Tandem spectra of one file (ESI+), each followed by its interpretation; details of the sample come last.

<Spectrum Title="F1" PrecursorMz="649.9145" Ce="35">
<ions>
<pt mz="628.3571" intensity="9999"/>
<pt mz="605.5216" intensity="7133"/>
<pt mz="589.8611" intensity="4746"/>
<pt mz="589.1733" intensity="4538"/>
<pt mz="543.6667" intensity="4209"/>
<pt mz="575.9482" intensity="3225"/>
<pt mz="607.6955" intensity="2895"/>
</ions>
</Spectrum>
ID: Reads as inorganic or metal-containing ion. Retention time: 106.1 min.

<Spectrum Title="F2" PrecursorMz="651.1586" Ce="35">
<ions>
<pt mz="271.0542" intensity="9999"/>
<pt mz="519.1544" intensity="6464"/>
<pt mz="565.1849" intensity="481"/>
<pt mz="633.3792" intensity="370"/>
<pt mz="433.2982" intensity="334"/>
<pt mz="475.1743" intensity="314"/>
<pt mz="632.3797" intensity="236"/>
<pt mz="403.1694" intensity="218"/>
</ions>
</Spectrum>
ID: Tentative formulas, best first: C32H33ClNaO11+ 0.10. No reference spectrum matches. Retention time: 91.6 min.

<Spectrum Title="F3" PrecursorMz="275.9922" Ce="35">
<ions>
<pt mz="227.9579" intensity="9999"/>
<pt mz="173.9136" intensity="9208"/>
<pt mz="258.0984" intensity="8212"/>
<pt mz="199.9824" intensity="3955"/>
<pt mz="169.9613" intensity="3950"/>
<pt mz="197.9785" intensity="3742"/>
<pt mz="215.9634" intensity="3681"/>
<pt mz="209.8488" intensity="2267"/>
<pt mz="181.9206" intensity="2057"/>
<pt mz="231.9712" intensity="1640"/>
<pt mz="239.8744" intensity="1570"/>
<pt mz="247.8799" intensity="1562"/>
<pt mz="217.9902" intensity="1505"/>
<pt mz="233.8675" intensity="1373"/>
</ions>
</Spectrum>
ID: Reads as inorganic or metal-containing ion. Retention time: 105.8 min.

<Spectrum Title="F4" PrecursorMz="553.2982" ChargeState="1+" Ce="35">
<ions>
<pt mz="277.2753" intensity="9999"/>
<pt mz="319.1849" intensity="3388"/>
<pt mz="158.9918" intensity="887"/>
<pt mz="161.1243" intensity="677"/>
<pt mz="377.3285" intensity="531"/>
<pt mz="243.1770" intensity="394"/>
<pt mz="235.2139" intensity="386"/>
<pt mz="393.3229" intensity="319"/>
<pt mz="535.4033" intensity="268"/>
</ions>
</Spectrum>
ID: Formula: undetermined. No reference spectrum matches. Retention time: 102.3 min.

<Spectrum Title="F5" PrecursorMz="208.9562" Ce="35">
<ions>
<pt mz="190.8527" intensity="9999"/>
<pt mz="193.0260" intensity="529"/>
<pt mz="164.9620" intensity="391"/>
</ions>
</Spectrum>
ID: Reads as inorganic or metal-containing ion. Retention time: 105.6 min.

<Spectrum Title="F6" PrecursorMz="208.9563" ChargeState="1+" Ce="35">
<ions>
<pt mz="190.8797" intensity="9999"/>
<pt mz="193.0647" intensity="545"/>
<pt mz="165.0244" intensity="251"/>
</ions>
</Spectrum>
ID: Reads as inorganic or metal-containing ion. The spectrum may be mixed. Retention time: 106.0 min.

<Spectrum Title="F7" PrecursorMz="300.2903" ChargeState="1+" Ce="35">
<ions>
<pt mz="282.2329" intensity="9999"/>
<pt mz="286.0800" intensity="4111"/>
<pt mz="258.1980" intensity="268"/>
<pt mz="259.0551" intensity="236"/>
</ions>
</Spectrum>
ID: Tentative composition C18H38NO2+. Some main peaks are unassigned, so the spectrum may be mixed. Retention time: 90.9 min.

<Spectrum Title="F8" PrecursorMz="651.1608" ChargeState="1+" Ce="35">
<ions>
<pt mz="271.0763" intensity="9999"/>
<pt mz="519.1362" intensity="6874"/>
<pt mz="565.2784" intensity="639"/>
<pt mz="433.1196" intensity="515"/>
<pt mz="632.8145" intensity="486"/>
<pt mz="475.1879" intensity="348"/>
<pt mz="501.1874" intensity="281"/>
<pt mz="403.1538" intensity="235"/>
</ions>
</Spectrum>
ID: Tentative formulas, best first: C26H37O15P2+ 0.19. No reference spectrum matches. Retention time: 98.7 min.

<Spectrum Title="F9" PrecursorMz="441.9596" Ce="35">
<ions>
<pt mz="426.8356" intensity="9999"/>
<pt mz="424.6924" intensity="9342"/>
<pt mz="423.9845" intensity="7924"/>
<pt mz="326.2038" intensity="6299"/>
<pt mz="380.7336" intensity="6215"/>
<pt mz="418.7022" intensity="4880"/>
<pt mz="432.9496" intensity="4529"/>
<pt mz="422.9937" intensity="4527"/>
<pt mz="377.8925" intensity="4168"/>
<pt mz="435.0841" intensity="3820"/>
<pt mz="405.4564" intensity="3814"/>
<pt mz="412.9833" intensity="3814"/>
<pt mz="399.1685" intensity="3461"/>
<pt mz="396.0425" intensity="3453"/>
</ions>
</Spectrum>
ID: Reads as inorganic or metal-containing ion. The spectrum may be mixed. Retention time: 106.0 min.

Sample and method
Listed for the study as a whole: Petroselinum crispum, blank sample
Acquired on: LTQ-FT (Thermo Fisher Scientific)
Sample metadata: cultivar: Paramount; tissue: shoot; treatment: cultivation shelf grown, 34S labeled; organism: Petroselinum crispum
Title: LC-MS analysis of parsley
